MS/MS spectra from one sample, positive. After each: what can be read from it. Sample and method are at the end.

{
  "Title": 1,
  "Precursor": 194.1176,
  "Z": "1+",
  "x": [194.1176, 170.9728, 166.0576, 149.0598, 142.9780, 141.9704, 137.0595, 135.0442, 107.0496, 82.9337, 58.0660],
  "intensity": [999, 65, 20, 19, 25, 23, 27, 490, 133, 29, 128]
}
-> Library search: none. No formula scored well. Low-mass fragments fit 107.0496 C7H7O+. tR 187 s.

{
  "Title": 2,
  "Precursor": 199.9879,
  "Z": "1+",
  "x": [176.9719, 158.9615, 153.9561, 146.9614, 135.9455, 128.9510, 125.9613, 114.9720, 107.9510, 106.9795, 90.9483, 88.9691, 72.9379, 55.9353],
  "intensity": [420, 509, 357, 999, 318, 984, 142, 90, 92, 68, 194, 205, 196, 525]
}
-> Likely inorganic or metal-containing ion. tR 188 s.

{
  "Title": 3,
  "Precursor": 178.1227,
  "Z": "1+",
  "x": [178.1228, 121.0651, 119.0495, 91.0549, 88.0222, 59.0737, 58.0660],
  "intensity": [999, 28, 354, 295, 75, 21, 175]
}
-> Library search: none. No formula scored well. Low-mass fragments fit 121.0651 C8H9O+, 91.0549 C7H7+. Often a marker: 91.0549 (benzyl or tropylium); isomers are possible. tR 189 s.

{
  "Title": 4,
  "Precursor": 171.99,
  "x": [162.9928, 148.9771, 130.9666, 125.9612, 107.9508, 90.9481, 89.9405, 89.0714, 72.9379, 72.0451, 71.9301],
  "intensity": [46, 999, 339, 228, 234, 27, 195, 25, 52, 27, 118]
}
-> Likely inorganic or metal-containing ion. tR 189 s.

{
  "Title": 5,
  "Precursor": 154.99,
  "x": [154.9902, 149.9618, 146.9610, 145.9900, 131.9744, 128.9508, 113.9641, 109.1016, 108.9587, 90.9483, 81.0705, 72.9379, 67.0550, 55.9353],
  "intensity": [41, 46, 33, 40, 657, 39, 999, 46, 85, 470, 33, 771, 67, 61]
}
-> Likely inorganic or metal-containing ion. tR 190 s.

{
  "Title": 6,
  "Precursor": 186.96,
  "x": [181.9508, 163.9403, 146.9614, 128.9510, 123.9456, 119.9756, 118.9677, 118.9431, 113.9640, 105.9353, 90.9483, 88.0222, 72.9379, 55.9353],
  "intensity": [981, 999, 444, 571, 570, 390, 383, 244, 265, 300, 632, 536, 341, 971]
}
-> Likely inorganic or metal-containing ion. tR 190 s.

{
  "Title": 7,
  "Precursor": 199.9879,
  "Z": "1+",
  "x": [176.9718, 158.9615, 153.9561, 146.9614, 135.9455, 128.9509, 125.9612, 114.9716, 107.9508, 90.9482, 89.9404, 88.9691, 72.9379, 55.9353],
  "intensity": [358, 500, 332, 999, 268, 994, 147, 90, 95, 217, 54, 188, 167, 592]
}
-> Likely inorganic or metal-containing ion. tR 190 s.

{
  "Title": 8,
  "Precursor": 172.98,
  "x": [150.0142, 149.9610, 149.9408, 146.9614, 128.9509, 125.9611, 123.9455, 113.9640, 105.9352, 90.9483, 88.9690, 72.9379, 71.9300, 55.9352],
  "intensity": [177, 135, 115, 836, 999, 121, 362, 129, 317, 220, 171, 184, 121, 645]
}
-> Likely inorganic or metal-containing ion. tR 190 s.

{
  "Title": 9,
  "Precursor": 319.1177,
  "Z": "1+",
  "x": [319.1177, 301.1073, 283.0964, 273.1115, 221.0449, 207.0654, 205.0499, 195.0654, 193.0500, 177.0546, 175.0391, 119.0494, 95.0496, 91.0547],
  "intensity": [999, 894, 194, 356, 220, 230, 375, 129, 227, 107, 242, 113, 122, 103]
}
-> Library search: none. No formula scored well. Low-mass fragments fit 95.0496 C6H7O+, 91.0547 C7H7+. tR 191 s.

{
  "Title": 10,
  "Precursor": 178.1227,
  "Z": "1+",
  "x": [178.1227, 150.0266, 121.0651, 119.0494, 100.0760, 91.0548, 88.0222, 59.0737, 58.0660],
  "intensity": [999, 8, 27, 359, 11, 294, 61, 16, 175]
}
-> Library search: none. No formula scored well. Low-mass fragments fit 121.0651 C8H9O+, 91.0548 C7H7+. Often a marker: 91.0548 (benzyl or tropylium); isomers are possible. tR 191 s.

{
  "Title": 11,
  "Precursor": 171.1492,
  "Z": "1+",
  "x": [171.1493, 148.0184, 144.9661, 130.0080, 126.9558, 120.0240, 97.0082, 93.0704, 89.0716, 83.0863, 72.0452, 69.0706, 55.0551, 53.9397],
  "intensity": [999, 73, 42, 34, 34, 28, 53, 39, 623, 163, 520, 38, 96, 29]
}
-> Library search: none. No formula scored well. Low-mass fragments fit 89.0716 C3H9N2O+. tR 191 s.

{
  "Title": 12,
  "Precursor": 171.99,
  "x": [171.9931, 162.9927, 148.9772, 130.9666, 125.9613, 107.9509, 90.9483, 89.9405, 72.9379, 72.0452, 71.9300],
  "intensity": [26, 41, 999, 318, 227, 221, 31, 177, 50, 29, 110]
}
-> Likely inorganic or metal-containing ion. tR 191 s.

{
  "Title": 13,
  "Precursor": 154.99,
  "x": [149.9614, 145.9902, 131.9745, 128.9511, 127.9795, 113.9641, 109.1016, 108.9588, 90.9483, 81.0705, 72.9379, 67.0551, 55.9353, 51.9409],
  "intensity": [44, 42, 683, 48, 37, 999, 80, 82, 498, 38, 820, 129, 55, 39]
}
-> Likely inorganic or metal-containing ion. tR 192 s.

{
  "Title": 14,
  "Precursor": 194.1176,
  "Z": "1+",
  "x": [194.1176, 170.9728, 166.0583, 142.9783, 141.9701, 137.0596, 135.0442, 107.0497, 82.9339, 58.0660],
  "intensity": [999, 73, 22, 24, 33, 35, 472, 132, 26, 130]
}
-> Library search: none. No formula scored well. Low-mass fragments fit 107.0497 C7H7O+. tR 192 s.

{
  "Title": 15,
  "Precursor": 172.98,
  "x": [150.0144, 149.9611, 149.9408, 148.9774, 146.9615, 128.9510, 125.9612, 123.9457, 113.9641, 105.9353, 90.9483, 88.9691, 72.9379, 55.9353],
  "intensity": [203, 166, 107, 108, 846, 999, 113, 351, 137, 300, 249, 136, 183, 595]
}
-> Likely inorganic or metal-containing ion. tR 193 s.

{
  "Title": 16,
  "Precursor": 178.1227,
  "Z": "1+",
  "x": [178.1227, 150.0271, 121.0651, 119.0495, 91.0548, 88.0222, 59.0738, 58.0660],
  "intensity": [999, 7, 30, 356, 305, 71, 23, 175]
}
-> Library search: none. No formula scored well. Low-mass fragments fit 121.0651 C8H9O+, 91.0548 C7H7+. Often a marker: 91.0548 (benzyl or tropylium); isomers are possible. tR 193 s.

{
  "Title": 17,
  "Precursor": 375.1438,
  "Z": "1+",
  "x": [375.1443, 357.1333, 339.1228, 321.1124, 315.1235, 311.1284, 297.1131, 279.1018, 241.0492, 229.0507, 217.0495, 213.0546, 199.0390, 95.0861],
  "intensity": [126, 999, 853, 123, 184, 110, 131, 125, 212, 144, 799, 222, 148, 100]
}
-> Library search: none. No formula scored well. Low-mass fragments fit 95.0861 C7H11+. tR 194 s.

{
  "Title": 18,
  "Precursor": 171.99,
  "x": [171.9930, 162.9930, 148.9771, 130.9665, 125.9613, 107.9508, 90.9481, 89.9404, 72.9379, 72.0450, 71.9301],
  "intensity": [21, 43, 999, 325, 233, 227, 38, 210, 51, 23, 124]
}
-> Likely inorganic or metal-containing ion. tR 194 s.

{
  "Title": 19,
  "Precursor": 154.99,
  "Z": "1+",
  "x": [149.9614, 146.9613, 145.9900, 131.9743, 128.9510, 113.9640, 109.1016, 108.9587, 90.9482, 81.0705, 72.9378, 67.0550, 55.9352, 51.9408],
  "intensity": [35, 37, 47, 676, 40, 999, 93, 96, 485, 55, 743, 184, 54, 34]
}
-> Likely inorganic or metal-containing ion. tR 194 s.

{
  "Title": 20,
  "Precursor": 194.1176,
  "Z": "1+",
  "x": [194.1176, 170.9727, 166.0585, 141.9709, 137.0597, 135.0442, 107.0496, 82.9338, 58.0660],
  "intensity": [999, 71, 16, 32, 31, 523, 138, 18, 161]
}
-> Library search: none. No formula scored well. Low-mass fragments fit 107.0496 C7H7O+. tR 194 s.

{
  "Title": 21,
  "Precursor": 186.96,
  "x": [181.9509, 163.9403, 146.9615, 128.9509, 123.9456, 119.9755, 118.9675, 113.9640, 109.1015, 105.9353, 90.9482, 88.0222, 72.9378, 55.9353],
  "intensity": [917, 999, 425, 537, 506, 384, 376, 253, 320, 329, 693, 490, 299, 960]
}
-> Likely inorganic or metal-containing ion. tR 194 s.

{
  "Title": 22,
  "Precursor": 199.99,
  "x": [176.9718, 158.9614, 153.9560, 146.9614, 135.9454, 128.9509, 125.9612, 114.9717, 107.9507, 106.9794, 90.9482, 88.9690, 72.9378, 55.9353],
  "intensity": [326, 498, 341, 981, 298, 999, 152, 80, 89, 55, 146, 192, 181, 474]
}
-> Likely inorganic or metal-containing ion. tR 195 s.

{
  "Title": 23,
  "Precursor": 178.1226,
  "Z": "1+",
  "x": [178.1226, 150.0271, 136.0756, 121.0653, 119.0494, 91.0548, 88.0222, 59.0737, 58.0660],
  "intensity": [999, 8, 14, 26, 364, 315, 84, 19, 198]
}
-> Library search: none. No formula scored well. Low-mass fragments fit 121.0653 C8H9O+, 91.0548 C7H7+. Often a marker: 91.0548 (benzyl or tropylium); isomers are possible. tR 195 s.

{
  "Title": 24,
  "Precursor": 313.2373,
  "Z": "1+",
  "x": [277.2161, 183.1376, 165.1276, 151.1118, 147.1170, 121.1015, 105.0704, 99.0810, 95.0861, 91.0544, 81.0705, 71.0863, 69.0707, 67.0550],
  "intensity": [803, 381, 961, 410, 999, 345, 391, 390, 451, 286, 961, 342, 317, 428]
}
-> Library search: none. No formula scored well. Low-mass fragments fit 165.1276 C11H17O+, 151.1118 C10H15O+, 121.1015 C9H13+, 105.0704 C8H9+, 99.0810 C6H11O+, 95.0861 C7H11+, 91.0544 C7H7+. Often a marker: 91.0544 (benzyl or tropylium); isomers are possible. tR 196 s.

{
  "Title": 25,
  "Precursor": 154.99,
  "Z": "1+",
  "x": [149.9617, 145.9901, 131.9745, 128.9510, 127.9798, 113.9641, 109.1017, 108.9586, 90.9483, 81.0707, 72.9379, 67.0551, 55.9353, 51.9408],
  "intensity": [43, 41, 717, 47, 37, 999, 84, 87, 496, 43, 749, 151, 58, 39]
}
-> Likely inorganic or metal-containing ion. tR 196 s.

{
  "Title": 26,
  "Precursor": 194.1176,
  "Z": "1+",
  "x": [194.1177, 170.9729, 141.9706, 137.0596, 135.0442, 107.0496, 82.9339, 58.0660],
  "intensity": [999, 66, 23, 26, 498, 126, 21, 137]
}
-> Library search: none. No formula scored well. Low-mass fragments fit 107.0496 C7H7O+. tR 197 s.

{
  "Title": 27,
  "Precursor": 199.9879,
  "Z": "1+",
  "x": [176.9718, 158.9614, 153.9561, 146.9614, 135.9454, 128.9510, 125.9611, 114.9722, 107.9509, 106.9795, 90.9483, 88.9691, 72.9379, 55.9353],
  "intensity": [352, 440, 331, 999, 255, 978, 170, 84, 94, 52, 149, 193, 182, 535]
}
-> Likely inorganic or metal-containing ion. tR 197 s.

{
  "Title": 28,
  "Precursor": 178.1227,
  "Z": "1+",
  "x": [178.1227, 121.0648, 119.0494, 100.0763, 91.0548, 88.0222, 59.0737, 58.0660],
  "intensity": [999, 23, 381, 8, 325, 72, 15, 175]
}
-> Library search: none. No formula scored well. Low-mass fragments fit 121.0648 C8H9O+, 91.0548 C7H7+. Often a marker: 91.0548 (benzyl or tropylium); isomers are possible. tR 197 s.

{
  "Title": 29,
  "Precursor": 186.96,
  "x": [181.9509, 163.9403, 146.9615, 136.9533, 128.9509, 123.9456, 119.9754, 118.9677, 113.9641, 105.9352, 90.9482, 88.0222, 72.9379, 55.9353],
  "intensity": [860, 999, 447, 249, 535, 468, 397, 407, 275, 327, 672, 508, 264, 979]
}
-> Likely inorganic or metal-containing ion. tR 198 s.

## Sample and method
Species: Penicillium brevicompactum
Instrument: Q Exactive Plus
Preparation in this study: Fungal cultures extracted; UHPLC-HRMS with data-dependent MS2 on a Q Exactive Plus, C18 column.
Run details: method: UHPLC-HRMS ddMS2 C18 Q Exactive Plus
Study: environmental fungi dataset 01
Keywords: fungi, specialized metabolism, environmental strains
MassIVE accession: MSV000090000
